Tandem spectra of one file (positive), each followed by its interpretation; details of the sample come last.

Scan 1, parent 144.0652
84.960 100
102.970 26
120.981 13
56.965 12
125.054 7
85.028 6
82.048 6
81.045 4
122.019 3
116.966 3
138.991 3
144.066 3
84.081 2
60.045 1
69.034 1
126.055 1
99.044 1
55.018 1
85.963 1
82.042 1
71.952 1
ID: Ion formula C6H10NO3+; adduct and structure open. Another ion of the same compound would help confirm this. Much of the strong signal is not assigned to this ion. The spectrum may be mixed. Retention 1.6 min. Collision energy 40.

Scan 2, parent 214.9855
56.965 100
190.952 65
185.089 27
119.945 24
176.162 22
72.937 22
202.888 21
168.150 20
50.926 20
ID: Likely inorganic or metal-containing ion. The spectrum may be mixed. Retention 1.7 min. Collision energy 40.

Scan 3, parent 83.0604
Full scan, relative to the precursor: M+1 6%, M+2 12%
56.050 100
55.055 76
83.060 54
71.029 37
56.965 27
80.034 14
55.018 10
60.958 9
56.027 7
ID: Ion formula C4H7N2+; adduct and structure open. A better scan would help confirm this. Retention 1.8 min. Collision energy 40.

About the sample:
Organism: Canis lupus familiaris
Instrument: Thermo Q Exactive Orbitrap
Material: serum
Run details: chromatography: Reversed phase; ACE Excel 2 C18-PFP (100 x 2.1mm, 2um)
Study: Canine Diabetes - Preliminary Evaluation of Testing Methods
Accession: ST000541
